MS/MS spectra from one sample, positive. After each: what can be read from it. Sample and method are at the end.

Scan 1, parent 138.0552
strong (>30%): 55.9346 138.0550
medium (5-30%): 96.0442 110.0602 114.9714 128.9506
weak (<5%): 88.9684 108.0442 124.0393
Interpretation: The ion is C7H8NO2+. Retention 3.4 min.

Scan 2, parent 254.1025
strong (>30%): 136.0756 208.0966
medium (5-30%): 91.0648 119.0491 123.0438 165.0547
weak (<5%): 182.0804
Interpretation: Tentatively N-Lactoyl-tyrosine (N-Lac-Tyr), CC(O)C(=O)NC(Cc1ccc(O)cc1)C(=O)O (C12H15NO5, [M+H]+). Retention 3.4 min.
Peak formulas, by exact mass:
  208.0966 = C11H14NO3+ (CH2O2 lost)
  182.0804 = C9H12NO3+ (C3H4O2 lost)
  165.0547 = C9H9O3+ (C3H7NO2 lost)
  123.0438 = C7H7O2+ (C5H9NO3 lost)
  119.0491 = C8H7O+ (C4H9NO4 lost)
Possible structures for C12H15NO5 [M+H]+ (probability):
  N-Lactoyl-tyrosine (N-Lac-Tyr), CC(O)C(=O)NC(Cc1ccc(O)cc1)C(=O)O, p=0.64
  none of these, p=0.36

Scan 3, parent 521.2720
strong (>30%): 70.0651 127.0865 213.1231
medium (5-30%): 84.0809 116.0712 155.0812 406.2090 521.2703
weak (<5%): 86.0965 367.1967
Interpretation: Likely NCC(=O)N1CCCC1C(=O)N1CCCC1C(=O)NCC(=O)N1CCCC1C(=O)N1CCCC1C(=O)O or a close isomer (C24H36N6O7, [M+H]+). Retention 3.4 min.
Peak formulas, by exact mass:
  521.2703 = C24H37N6O7+ (precursor)
  406.2090 = C19H28N5O5+ (C5H9NO2 lost)
  367.1967 = C17H27N4O5+ (C7H10N2O2 lost)
  213.1231 = C10H17N2O3+
  155.0812 = C7H11N2O2+
  127.0865 = C6H11N2O+
  116.0712 = C5H10NO2+
  86.0965 = C5H12N+
  84.0809 = C5H10N+
  70.0651 = C4H8N+
Possible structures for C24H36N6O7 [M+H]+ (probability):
  NCC(=O)N1CCCC1C(=O)N1CCCC1C(=O)NCC(=O)N1CCCC1C(=O)N1CCCC1C(=O)O, p=0.76
  none of these, p=0.24

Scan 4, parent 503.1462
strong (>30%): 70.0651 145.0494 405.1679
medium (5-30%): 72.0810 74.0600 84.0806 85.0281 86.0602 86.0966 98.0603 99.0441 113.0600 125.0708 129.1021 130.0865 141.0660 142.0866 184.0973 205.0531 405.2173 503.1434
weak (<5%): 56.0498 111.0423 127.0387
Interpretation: Small ions: 145.0494 C6H9O4+, 142.0866 C7H12NO2+, 141.0660 C6H9N2O2+, 130.0865 C6H12NO2+, 125.0708 C6H9N2O+, 113.0600 C6H9O2+, 99.0441 C5H7O2+, 98.0603 C5H8NO+, 86.0966 C5H12N+, 86.0602 C4H8NO+, 85.0281 C4H5O2+, 84.0806 C5H10N+, 74.0600 C3H8NO+, 72.0810 C4H10N+, 70.0651 C4H8N+. Often a marker: 86.0966 (leucine or isoleucine immonium), 70.0651 (proline immonium); isomers are possible. Retention 3.4 min.

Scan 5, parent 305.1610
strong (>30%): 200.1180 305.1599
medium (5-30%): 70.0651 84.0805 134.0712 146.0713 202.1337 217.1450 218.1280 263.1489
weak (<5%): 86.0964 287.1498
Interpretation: Formula candidates: C15H21N4O3+ (score 0.76, explains 93%). If right, neutral C15H20N4O3, [M+H]+. Under C15H21N4O3+: fragments: 287.1498 C15H19N4O2+, 263.1489 C13H19N4O2+, 218.1280 C12H16N3O+, 217.1450 C12H17N4+, 202.1337 C12H16N3+, 200.1180 C12H14N3+, 146.0713 C8H8N3+, 134.0712 C7H8N3+, 86.0964 C5H12N+, 84.0805 C5H10N+, 70.0651 C4H8N+. Retention 3.4 min.

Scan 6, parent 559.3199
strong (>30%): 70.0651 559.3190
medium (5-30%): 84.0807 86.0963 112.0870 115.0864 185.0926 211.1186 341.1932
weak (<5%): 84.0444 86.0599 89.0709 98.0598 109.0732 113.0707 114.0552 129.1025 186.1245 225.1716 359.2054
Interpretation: Small ions: 115.0864 C5H11N2O+, 114.0552 C5H8NO2+, 112.0870 C5H10N3+, 89.0709 C3H9N2O+, 86.0963 C5H12N+, 86.0599 C4H8NO+, 84.0807 C5H10N+, 84.0444 C4H6NO+, 70.0651 C4H8N+. Often a marker: 86.0963 (leucine or isoleucine immonium), 70.0651 (proline immonium); isomers are possible. Retention 3.5 min.

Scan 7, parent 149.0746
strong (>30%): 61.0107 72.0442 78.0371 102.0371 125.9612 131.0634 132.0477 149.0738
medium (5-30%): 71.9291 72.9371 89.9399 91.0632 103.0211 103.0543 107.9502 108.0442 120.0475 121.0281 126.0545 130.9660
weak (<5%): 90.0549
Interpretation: [M+H]+ of C5H12N2OS, probably 3-amino-N-(2-sulfanylethyl)propanamide, NCCC(=O)NCCS. Retention 3.5 min.
Peak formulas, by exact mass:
  149.0738 = C5H13N2OS+ (precursor)
  132.0477 = C5H10NOS+ (NH3 lost)
  131.0634 = C5H11N2S+ (H2O lost)
  120.0475 = C4H10NOS+ (CH3N lost)
  103.0211 = C4H7OS+ (CH6N2 lost)
  102.0371 = C4H8NS+ (CH5NO lost)
  78.0371 = C2H8NS+ (C3H5NO lost)
  72.0442 = C3H6NO+ (C2H7NS lost)
  61.0107 = C2H5S+ (C3H8N2O lost)
Possible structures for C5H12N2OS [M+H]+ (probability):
  3-amino-N-(2-sulfanylethyl)propanamide, NCCC(=O)NCCS, p=0.77
  none of these, p=0.23

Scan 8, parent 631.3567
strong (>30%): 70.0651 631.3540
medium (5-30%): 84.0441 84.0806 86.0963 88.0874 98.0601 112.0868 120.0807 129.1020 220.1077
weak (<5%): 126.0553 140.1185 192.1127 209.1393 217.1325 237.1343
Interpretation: Tentative composition C30H47N8O7+. Retention 3.5 min.
Peak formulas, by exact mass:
  631.3540 = C30H47N8O7+ (precursor)
  237.1343 = C11H17N4O2+
  220.1077 = C11H14N3O2+
  217.1325 = C13H17N2O+
  209.1393 = C10H17N4O+
  192.1127 = C10H14N3O+
  140.1185 = C7H14N3+
  126.0553 = C6H8NO2+
  112.0868 = C5H10N3+
  98.0601 = C5H8NO+
  88.0874 = C3H10N3+
  86.0963 = C5H12N+
  84.0806 = C5H10N+
  84.0441 = C4H6NO+
  70.0651 = C4H8N+

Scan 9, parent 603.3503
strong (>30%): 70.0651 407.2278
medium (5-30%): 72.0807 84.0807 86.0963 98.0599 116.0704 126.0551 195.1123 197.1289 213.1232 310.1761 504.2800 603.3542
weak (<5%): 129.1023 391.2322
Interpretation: Likely CC(C)C(N)C(=O)N1CCCC1C(=O)N1CCCC1C(=O)N1CCCC1C(=O)N1CCCC1C(=O)N1CCCC1C(=O)O or a close isomer (C30H46N6O7, [M+H]+). Retention 3.6 min.
Peak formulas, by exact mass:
  603.3542 = C30H47N6O7+ (precursor)
  504.2800 = C25H38N5O6+ (C5H9NO lost)
  407.2278 = C20H31N4O5+ (C10H16N2O2 lost)
  391.2322 = C20H31N4O4+
  310.1761 = C15H24N3O4+
  213.1232 = C10H17N2O3+
  197.1289 = C10H17N2O2+
  195.1123 = C10H15N2O2+
  126.0551 = C6H8NO2+
  116.0704 = C5H10NO2+
  98.0599 = C5H8NO+
  86.0963 = C5H12N+
  84.0807 = C5H10N+
  72.0807 = C4H10N+
  70.0651 = C4H8N+
Possible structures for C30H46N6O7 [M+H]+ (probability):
  CC(C)C(N)C(=O)N1CCCC1C(=O)N1CCCC1C(=O)N1CCCC1C(=O)N1CCCC1C(=O)N1CCCC1C(=O)O, p=0.76
  none of these, p=0.24

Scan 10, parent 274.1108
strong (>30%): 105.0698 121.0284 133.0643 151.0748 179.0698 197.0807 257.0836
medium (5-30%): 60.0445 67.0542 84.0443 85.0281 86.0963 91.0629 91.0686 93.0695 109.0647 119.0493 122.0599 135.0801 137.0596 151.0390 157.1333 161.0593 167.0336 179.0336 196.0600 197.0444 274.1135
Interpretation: Tentative composition C12H20NO4S+. Retention 3.6 min.
Peak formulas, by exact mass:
  274.1135 = C12H20NO4S+ (precursor)
  257.0836 = C12H17O4S+ (NH3 lost)
  197.0807 = C10H13O4+ (C2H7NS lost)
  196.0600 = C9H10NO4+ (C3H10S lost)
  179.0698 = C10H11O3+ (C2H9NOS lost)
  167.0336 = C8H7O4+ (C4H13NS lost)
  161.0593 = C10H9O2+ (C2H11NO2S lost)
  151.0748 = C9H11O2+ (C3H9NO2S lost)
  151.0390 = C8H7O3+ (C4H13NOS lost)
  137.0596 = C8H9O2+ (C4H11NO2S lost)
  135.0801 = C9H11O+ (C3H9NO3S lost)
  133.0643 = C9H9O+ (C3H11NO3S lost)
  121.0284 = C7H5O2+ (C5H15NO2S lost)
  119.0493 = C8H7O+ (C4H13NO3S lost)
  109.0647 = C7H9O+ (C5H11NO3S lost)
  105.0698 = C8H9+ (C4H11NO4S lost)
  93.0695 = C7H9+ (C5H11NO4S lost)
  85.0281 = C4H5O2+ (C8H15NO2S lost)
  67.0542 = C5H7+

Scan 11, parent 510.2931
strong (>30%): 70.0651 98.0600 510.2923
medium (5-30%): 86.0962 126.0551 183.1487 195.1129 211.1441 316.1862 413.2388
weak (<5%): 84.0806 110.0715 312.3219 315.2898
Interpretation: Small ions: 126.0551 C6H8NO2+, 98.0600 C5H8NO+, 86.0962 C5H12N+, 70.0651 C4H8N+. Often a marker: 86.0962 (leucine or isoleucine immonium), 70.0651 (proline immonium); isomers are possible. Retention 3.6 min.

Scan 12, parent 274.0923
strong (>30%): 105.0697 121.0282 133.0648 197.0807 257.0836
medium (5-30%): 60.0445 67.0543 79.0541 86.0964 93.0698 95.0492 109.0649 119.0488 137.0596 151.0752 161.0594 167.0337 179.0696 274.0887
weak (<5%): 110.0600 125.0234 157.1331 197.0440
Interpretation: Tentative composition C11H16NO7+. This scan alone may not settle the call. Retention 3.6 min.
Peak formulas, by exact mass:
  274.0887 = C11H16NO7+ (precursor)
  197.0807 = C10H13O4+ (CH3NO3 lost)
  197.0440 = C9H9O5+ (C2H7NO2 lost)
  179.0696 = C10H11O3+ (CH5NO4 lost)
  167.0337 = C8H7O4+ (C3H9NO3 lost)
  161.0594 = C10H9O2+ (CH7NO5 lost)
  151.0752 = C9H11O2+ (C2H5NO5 lost)
  137.0596 = C8H9O2+ (C3H7NO5 lost)
  133.0648 = C9H9O+ (C2H7NO6 lost)
  125.0234 = C6H5O3+ (C5H11NO4 lost)
  121.0282 = C7H5O2+ (C4H11NO5 lost)
  119.0488 = C8H7O+ (C3H9NO6 lost)
  110.0600 = C6H8NO+ (C5H8O6 lost)
  109.0649 = C7H9O+ (C4H7NO6 lost)
  105.0697 = C8H9+ (C3H7NO7 lost)
  95.0492 = C6H7O+ (C5H9NO6 lost)
  93.0698 = C7H9+ (C4H7NO7 lost)
  86.0964 = C5H12N+ (C6H4O7 lost)
  79.0541 = C6H7+ (C5H9NO7 lost)
  67.0543 = C5H7+
  60.0445 = C2H6NO+
Possible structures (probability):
  N-acetylneuraminate, CC(=O)NC1C(O)CC(O)(C(=O)O)OC1C(O)C(O)CO as [M+H-2H2O]+, p=0.30
  5-N-Acetyl-2-deoxy-2,3-didehydro-neuraminic acid, CC(=O)NC1C(O)C=C(C(=O)O)OC1C(O)C(O)CO as [M+H-H2O]+, p=0.13
  N-acetyl-2,7-anhydro-alpha-neuraminic acid, CC(=O)NC1C(O)CC2(C(=O)O)OC(C(O)CO)C1O2 as [M+H-H2O]+, p=0.03
  none of these, p=0.54

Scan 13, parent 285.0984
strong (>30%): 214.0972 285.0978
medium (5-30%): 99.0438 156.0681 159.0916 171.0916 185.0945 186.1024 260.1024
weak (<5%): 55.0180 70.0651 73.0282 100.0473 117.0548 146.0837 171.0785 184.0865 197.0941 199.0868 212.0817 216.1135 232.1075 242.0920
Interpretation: Small ions: 171.0916 C11H11N2+, 159.0916 C10H11N2+, 117.0548 C5H9O3+, 99.0438 C5H7O2+, 73.0282 C3H5O2+. Often a marker: 159.0916 (tryptophan immonium); isomers are possible. Retention 3.6 min.

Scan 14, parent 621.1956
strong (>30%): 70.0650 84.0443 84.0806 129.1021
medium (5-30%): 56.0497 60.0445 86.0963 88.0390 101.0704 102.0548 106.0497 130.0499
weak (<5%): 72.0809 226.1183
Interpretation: Small ions: 130.0499 C5H8NO3+, 106.0497 C3H8NO3+, 102.0548 C4H8NO2+, 101.0704 C4H9N2O+, 88.0390 C3H6NO2+, 86.0963 C5H12N+, 84.0806 C5H10N+, 84.0443 C4H6NO+, 70.0650 C4H8N+, 60.0445 C2H6NO+, 56.0497 C3H6N+. Often a marker: 86.0963 (leucine or isoleucine immonium), 84.0806 (lysine or pipecolate immonium), 84.0443 (glutamate or glutamine fragment); isomers are possible. Formula candidates: C21H37N2O19+ (score 0.13, explains 90%). Retention 3.6 min.

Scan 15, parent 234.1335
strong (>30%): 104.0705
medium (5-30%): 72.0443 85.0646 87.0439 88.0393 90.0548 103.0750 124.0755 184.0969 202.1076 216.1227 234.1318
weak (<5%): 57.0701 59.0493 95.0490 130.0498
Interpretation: Tentatively Methyl pantothenate, COC(=O)CCNC(=O)C(O)C(C)(C)CO (C10H19NO5, [M+H]+). Retention 3.6 min.
Peak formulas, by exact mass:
  234.1318 = C10H20NO5+ (precursor)
  216.1227 = C10H18NO4+ (H2O lost)
  202.1076 = C9H16NO4+ (CH4O lost)
  184.0969 = C9H14NO3+ (CH6O2 lost)
  130.0498 = C5H8NO3+ (C5H12O2 lost)
  124.0755 = C7H10NO+ (C3H10O4 lost)
  104.0705 = C4H10NO2+ (C6H10O3 lost)
  103.0750 = C5H11O2+ (C5H9NO3 lost)
  95.0490 = C6H7O+ (C4H13NO4 lost)
  90.0548 = C3H8NO2+ (C7H12O3 lost)
  88.0393 = C3H6NO2+ (C7H14O3 lost)
  87.0439 = C4H7O2+ (C6H13NO3 lost)
  85.0646 = C5H9O+ (C5H11NO4 lost)
  72.0443 = C3H6NO+ (C7H14O4 lost)
  59.0493 = C3H7O+ (C7H13NO4 lost)
  57.0701 = C4H9+ (C6H11NO5 lost)
Possible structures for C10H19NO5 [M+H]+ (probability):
  Methyl pantothenate, COC(=O)CCNC(=O)C(O)C(C)(C)CO, p=0.64
  none of these, p=0.36

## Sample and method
Sample origin: Mus musculus
MS platform: Q Exactive
Material: liver
Extract: 70% methanol
Study: BAAT knockout mouse metabolome
